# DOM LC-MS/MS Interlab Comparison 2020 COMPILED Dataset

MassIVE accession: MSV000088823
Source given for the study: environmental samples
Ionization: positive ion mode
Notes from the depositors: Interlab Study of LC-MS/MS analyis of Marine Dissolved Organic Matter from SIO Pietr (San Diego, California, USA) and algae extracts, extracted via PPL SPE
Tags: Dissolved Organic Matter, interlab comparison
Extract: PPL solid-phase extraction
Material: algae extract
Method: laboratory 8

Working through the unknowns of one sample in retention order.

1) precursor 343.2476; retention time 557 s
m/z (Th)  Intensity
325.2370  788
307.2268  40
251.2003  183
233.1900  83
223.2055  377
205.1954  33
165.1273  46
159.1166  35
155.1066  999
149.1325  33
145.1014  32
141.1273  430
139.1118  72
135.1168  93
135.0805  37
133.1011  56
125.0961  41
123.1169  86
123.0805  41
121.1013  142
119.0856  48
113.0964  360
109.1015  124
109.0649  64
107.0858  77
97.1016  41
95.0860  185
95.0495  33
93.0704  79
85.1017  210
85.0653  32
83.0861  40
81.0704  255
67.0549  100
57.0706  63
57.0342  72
A weak lead: MG 16:2;O, C19H34O5, [M+H]+. Confidence 0.55.
Annotated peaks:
- 57.0342: C3H5O+
- 57.0706: C4H9+
- 67.0549: C5H7+
- 81.0704: C6H9+
- 85.1017: C6H13+
- 93.0704: C7H9+
- 95.0860: C7H11+
- 97.1016: C7H13+
- 107.0858: C8H11+
- 109.0649: C7H9O+
- 109.1015: C8H13+
- 113.0964: C7H13O+
- 119.0856: C9H11+
- 121.1013: C9H13+
- 123.0805: C8H11O+
- 123.1169: C9H15+
- 125.0961: C8H13O+
- 133.1011: C10H13+
- 135.1168: C10H15+
- 139.1118: C9H15O+
- 141.1273: C9H17O+
- 155.1066: C9H15O2+
- 165.1273: C11H17O+
- 223.2055: C15H27O+
- 233.1900: C16H25O+
- 251.2003: C16H27O2+ (C3H8O3 lost)
- 307.2268: C19H31O3+ (2 H2O lost)
- 325.2370: C19H33O4+ (H2O lost)

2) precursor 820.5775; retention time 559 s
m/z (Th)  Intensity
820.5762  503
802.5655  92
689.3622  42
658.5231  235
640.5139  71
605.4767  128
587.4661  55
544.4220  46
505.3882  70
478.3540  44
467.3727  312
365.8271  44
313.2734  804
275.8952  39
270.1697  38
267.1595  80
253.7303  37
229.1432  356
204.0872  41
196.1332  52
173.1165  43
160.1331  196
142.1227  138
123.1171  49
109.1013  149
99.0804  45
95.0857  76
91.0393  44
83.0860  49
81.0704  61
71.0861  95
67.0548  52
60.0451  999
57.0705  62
By mass alone: 160.1331 C8H18NO2+, 142.1227 C8H16NO+, 109.1013 C8H13+, 95.0857 C7H11+, 81.0704 C6H9+, 71.0861 C5H11+, 67.0548 C5H7+. Formula: undetermined. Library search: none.

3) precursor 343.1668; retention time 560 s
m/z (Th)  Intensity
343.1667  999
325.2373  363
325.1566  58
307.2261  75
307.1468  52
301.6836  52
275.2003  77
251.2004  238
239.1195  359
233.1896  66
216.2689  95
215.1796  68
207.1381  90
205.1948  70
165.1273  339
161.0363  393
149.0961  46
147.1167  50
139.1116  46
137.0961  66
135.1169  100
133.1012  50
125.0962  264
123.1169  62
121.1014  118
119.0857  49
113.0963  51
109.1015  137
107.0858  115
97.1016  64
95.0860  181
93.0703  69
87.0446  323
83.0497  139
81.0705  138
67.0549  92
Losses from the precursor: H2O to 325.1566, 2 H2O to 307.1468. By mass alone: 165.1273 C11H17O+, 149.0961 C10H13O+, 147.1167 C11H15+, 139.1116 C9H15O+, 137.0961 C9H13O+, 135.1169 C10H15+, 133.1012 C10H13+, 125.0962 C8H13O+, 123.1169 C9H15+, 121.1014 C9H13+, 119.0857 C9H11+, 113.0963 C7H13O+, 109.1015 C8H13+, 107.0858 C8H11+, 97.1016 C7H13+, 95.0860 C7H11+, 93.0703 C7H9+, 87.0446 C4H7O2+, 83.0497 C5H7O+, 81.0705 C6H9+. Formula: undetermined. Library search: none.

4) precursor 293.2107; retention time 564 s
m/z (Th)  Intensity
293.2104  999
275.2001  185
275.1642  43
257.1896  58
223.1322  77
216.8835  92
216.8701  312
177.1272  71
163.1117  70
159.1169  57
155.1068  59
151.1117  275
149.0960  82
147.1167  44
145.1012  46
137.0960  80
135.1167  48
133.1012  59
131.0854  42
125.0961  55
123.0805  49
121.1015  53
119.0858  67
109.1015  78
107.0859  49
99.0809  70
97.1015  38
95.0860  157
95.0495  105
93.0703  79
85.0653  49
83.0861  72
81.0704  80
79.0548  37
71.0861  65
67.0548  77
Composition C18H29O3+; not identified further. May be an in-source fragment. Confidence 1.00.
Annotated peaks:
- 67.0548: C5H7+
- 71.0861: C5H11+
- 79.0548: C6H7+
- 81.0704: C6H9+
- 83.0861: C6H11+
- 85.0653: C5H9O+
- 93.0703: C7H9+
- 95.0495: C6H7O+
- 95.0860: C7H11+
- 97.1015: C7H13+
- 99.0809: C6H11O+
- 107.0859: C8H11+
- 109.1015: C8H13+
- 119.0858: C9H11+
- 121.1015: C9H13+
- 123.0805: C8H11O+
- 125.0961: C8H13O+
- 131.0854: C10H11+
- 133.1012: C10H13+
- 135.1167: C10H15+
- 137.0960: C9H13O+
- 145.1012: C11H13+
- 147.1167: C11H15+
- 149.0960: C10H13O+
- 151.1117: C10H15O+
- 155.1068: C9H15O2+
- 159.1169: C12H15+
- 163.1117: C11H15O+
- 177.1272: C12H17O+
- 257.1896: C18H25O+ (2 H2O lost)
- 275.2001: C18H27O2+ (H2O lost)
- 293.2104: C18H29O3+ (precursor)

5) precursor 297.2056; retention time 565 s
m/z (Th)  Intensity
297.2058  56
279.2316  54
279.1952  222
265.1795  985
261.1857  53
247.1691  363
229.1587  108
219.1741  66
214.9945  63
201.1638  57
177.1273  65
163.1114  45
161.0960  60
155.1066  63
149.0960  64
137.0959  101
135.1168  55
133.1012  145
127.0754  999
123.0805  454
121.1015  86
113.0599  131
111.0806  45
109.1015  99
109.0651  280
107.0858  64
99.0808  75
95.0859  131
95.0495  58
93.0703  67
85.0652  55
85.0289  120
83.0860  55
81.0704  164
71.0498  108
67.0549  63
Tentative composition C17H29O4+. Confidence 0.82.
Annotated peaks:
- 67.0549: C5H7+
- 71.0498: C4H7O+
- 81.0704: C6H9+
- 83.0860: C6H11+
- 85.0289: C4H5O2+
- 85.0652: C5H9O+
- 93.0703: C7H9+
- 95.0495: C6H7O+
- 95.0859: C7H11+
- 99.0808: C6H11O+
- 107.0858: C8H11+
- 109.0651: C7H9O+
- 109.1015: C8H13+
- 111.0806: C7H11O+
- 113.0599: C6H9O2+
- 121.1015: C9H13+
- 123.0805: C8H11O+
- 127.0754: C7H11O2+
- 133.1012: C10H13+
- 135.1168: C10H15+
- 137.0959: C9H13O+
- 149.0960: C10H13O+
- 155.1066: C9H15O2+
- 161.0960: C11H13O+
- 163.1114: C11H15O+
- 177.1273: C12H17O+
- 201.1638: C15H21+ (C2H8O4 lost)
- 219.1741: C15H23O+ (C2H6O3 lost)
- 229.1587: C16H21O+ (CH8O3 lost)
- 247.1691: C16H23O2+ (CH6O2 lost)
- 261.1857: C17H25O2+ (2 H2O lost)
- 265.1795: C16H25O3+ (CH4O lost)
- 279.1952: C17H27O3+ (H2O lost)
- 297.2058: C17H29O4+ (precursor)

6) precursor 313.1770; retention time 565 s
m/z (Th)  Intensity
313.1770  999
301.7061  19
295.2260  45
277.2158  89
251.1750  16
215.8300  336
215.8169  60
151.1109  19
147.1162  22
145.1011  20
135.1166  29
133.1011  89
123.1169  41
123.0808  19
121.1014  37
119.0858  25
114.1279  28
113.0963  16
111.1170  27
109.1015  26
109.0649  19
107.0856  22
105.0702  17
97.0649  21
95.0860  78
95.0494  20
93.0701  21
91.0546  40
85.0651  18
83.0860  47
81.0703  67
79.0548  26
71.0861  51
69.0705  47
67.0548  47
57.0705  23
Composition C18H26NaO3+; not identified further. This ion alone may not settle the call. Confidence 0.98.
Annotated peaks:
- 57.0705: C4H9+
- 67.0548: C5H7+
- 69.0705: C5H9+
- 71.0861: C5H11+
- 79.0548: C6H7+
- 81.0703: C6H9+
- 83.0860: C6H11+
- 85.0651: C5H9O+
- 91.0546: C7H7+
- 93.0701: C7H9+
- 95.0494: C6H7O+
- 95.0860: C7H11+
- 97.0649: C6H9O+
- 105.0702: C8H9+
- 107.0856: C8H11+
- 109.0649: C7H9O+
- 109.1015: C8H13+
- 111.1170: C8H15+
- 113.0963: C7H13O+
- 119.0858: C9H11+
- 121.1014: C9H13+
- 123.0808: C8H11O+
- 123.1169: C9H15+
- 133.1011: C10H13+
- 135.1166: C10H15+
- 145.1011: C11H13+
- 147.1162: C11H15+
- 313.1770: C18H26NaO3+ (precursor)

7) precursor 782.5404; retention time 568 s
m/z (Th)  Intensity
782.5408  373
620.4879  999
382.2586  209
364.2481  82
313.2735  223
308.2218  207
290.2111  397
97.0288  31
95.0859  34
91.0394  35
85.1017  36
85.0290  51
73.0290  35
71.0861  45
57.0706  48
Losses from the precursor: C6H10O5 to 620.4879. By mass alone: 85.0290 C4H5O2+. Formula: undetermined. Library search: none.

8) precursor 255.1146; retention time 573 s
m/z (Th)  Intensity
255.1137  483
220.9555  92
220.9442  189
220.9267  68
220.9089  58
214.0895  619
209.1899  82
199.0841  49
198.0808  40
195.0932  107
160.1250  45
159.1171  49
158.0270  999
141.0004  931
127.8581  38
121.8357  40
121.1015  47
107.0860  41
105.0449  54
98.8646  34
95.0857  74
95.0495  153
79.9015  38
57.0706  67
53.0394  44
Tentative composition C14H20ClO2+. A better scan would help confirm this. Some main peaks are unassigned, so the spectrum may be mixed.

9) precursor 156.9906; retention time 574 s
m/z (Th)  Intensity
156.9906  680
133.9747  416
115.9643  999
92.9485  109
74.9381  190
Likely inorganic or metal-containing ion. Confidence 0.80.

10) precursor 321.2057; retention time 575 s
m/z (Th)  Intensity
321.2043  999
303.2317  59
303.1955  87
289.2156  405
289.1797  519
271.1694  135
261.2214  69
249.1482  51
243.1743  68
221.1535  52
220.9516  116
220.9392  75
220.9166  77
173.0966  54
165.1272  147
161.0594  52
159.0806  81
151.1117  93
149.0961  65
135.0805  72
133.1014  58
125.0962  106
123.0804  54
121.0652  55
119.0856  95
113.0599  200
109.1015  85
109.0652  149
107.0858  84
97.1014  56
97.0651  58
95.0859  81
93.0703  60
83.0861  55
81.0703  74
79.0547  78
Losses from the precursor: H2O to 303.1955, CH4O to 289.1797. By mass alone: 151.1117 C10H15O+, 149.0961 C10H13O+, 135.0805 C9H11O+, 133.1014 C10H13+, 125.0962 C8H13O+, 123.0804 C8H11O+, 121.0652 C8H9O+, 119.0856 C9H11+, 113.0599 C6H9O2+, 109.1015 C8H13+, 109.0652 C7H9O+, 107.0858 C8H11+, 97.1014 C7H13+, 97.0651 C6H9O+, 95.0859 C7H11+, 93.0703 C7H9+, 83.0861 C6H11+, 81.0703 C6H9+, 79.0547 C6H7+. Formula: undetermined. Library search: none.

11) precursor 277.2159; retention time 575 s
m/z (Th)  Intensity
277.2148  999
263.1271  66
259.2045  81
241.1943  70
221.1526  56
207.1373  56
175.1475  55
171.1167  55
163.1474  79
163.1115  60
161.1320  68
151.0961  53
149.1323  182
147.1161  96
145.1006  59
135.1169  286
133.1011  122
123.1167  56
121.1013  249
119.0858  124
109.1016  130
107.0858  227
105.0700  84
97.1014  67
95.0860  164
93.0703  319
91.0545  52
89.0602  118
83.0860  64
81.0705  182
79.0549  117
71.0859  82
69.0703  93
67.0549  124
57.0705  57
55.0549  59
Ranked ion formulas (unconfirmed): C18H29O2+ 0.91. Under C18H29O2+: assigned ions: 207.1373 C13H19O2+, 175.1475 C13H19+, 163.1474 C12H19+, 163.1115 C11H15O+, 161.1320 C12H17+, 149.1323 C11H17+, 147.1161 C11H15+, 145.1006 C11H13+, 135.1169 C10H15+, 133.1011 C10H13+, 123.1167 C9H15+, 121.1013 C9H13+, 119.0858 C9H11+, 109.1016 C8H13+, 107.0858 C8H11+, 105.0700 C8H9+, 97.1014 C7H13+, 95.0860 C7H11+, 93.0703 C7H9+, 91.0545 C7H7+, 83.0860 C6H11+, 81.0705 C6H9+, 79.0549 C6H7+, 71.0859 C5H11+, 69.0703 C5H9+, 67.0549 C5H7+, 57.0705 C4H9+, 55.0549 C4H7+. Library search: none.

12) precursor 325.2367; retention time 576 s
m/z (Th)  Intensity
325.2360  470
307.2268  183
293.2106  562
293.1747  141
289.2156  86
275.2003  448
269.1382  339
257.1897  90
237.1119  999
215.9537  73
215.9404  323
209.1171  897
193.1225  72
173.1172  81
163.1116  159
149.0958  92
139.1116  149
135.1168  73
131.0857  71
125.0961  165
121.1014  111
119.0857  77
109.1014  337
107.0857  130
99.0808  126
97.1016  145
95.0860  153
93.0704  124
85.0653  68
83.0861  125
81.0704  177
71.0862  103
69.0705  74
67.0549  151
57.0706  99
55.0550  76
C19H33O4+; most likely C19H32O4 as [M+H]+. No structure assigned. Confidence 0.76.
Annotated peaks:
- 55.0550: C4H7+
- 57.0706: C4H9+
- 67.0549: C5H7+
- 69.0705: C5H9+
- 71.0862: C5H11+
- 81.0704: C6H9+
- 83.0861: C6H11+
- 85.0653: C5H9O+
- 93.0704: C7H9+
- 95.0860: C7H11+
- 97.1016: C7H13+
- 99.0808: C6H11O+
- 107.0857: C8H11+
- 109.1014: C8H13+
- 119.0857: C9H11+
- 121.1014: C9H13+
- 125.0961: C8H13O+
- 131.0857: C10H11+
- 135.1168: C10H15+
- 139.1116: C9H15O+
- 149.0958: C10H13O+
- 163.1116: C11H15O+
- 173.1172: C9H17O3+
- 193.1225: C12H17O2+
- 209.1171: C12H17O3+
- 257.1897: C18H25O+ (CH8O3 lost)
- 275.2003: C18H27O2+ (CH6O2 lost)
- 307.2268: C19H31O3+ (H2O lost)
- 325.2360: C19H33O4+ (precursor)

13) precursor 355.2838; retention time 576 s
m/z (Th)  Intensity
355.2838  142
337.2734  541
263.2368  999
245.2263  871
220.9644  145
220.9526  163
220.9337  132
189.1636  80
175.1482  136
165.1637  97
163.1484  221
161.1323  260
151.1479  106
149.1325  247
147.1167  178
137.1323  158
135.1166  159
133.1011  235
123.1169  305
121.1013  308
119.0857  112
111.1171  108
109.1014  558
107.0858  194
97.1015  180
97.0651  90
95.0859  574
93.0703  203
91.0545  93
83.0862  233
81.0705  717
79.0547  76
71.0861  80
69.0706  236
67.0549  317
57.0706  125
C21H39O4+; most likely C21H38O4 as [M+H]+. No structure assigned. Confidence 0.96.
Annotated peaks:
- 57.0706: C4H9+
- 67.0549: C5H7+
- 69.0706: C5H9+
- 71.0861: C5H11+
- 79.0547: C6H7+
- 81.0705: C6H9+
- 83.0862: C6H11+
- 91.0545: C7H7+
- 93.0703: C7H9+
- 95.0859: C7H11+
- 97.0651: C6H9O+
- 97.1015: C7H13+
- 107.0858: C8H11+
- 109.1014: C8H13+
- 111.1171: C8H15+
- 119.0857: C9H11+
- 121.1013: C9H13+
- 123.1169: C9H15+
- 133.1011: C10H13+
- 135.1166: C10H15+
- 137.1323: C10H17+
- 147.1167: C11H15+
- 149.1325: C11H17+
- 151.1479: C11H19+
- 161.1323: C12H17+
- 163.1484: C12H19+
- 165.1637: C12H21+
- 175.1482: C13H19+
- 189.1636: C14H21+
- 245.2263: C18H29+
- 263.2368: C18H31O+ (C3H8O3 lost)
- 337.2734: C21H37O3+ (H2O lost)
- 355.2838: C21H39O4+ (precursor)

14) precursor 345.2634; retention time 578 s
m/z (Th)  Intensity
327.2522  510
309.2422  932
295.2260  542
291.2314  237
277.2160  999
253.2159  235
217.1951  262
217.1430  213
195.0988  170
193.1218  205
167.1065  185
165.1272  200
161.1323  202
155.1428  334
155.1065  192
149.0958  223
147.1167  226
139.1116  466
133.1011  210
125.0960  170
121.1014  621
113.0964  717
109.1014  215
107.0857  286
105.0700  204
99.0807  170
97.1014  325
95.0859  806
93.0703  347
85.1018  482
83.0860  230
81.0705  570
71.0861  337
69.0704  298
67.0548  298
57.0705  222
A weak lead: FA 18:1;O3 methyl ester, C19H36O5, [M+H]+. Confidence 0.52.
Annotated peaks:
- 57.0705: C4H9+
- 67.0548: C5H7+
- 69.0704: C5H9+
- 71.0861: C5H11+
- 81.0705: C6H9+
- 83.0860: C6H11+
- 85.1018: C6H13+
- 93.0703: C7H9+
- 95.0859: C7H11+
- 97.1014: C7H13+
- 99.0807: C6H11O+
- 105.0700: C8H9+
- 107.0857: C8H11+
- 109.1014: C8H13+
- 113.0964: C7H13O+
- 121.1014: C9H13+
- 125.0960: C8H13O+
- 133.1011: C10H13+
- 139.1116: C9H15O+
- 147.1167: C11H15+
- 149.0958: C10H13O+
- 155.1065: C9H15O2+
- 155.1428: C10H19O+
- 161.1323: C12H17+
- 165.1272: C11H17O+
- 167.1065: C10H15O2+
- 217.1430: C11H21O4+
- 217.1951: C16H25+
- 253.2159: C16H29O2+ (C3H8O3 lost)
- 277.2160: C18H29O2+ (CH8O3 lost)
- 309.2422: C19H33O3+ (2 H2O lost)

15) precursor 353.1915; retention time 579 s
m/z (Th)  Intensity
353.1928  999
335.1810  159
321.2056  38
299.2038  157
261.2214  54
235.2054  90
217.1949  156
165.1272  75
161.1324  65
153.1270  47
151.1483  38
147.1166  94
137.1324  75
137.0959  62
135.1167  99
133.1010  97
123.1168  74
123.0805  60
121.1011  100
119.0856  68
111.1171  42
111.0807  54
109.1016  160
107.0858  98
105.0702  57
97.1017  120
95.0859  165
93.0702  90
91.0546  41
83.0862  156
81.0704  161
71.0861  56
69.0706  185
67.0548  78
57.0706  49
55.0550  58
Losses from the precursor: H2O to 335.1810. By mass alone: 165.1272 C11H17O+, 161.1324 C12H17+, 151.1483 C11H19+, 137.1324 C10H17+, 137.0959 C9H13O+, 135.1167 C10H15+, 133.1010 C10H13+, 123.1168 C9H15+, 123.0805 C8H11O+, 121.1011 C9H13+, 119.0856 C9H11+, 111.1171 C8H15+, 111.0807 C7H11O+, 109.1016 C8H13+, 107.0858 C8H11+, 105.0702 C8H9+, 97.1017 C7H13+, 95.0859 C7H11+, 93.0702 C7H9+, 91.0546 C7H7+, 81.0704 C6H9+, 71.0861 C5H11+, 67.0548 C5H7+. Formula: undetermined. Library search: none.

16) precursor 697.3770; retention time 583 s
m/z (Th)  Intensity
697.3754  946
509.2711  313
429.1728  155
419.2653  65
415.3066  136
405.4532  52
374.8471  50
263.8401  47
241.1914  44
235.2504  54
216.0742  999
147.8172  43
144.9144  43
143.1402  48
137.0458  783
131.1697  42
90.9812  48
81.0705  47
Tentative composition C34H58NaO13+. A better scan would help confirm this.
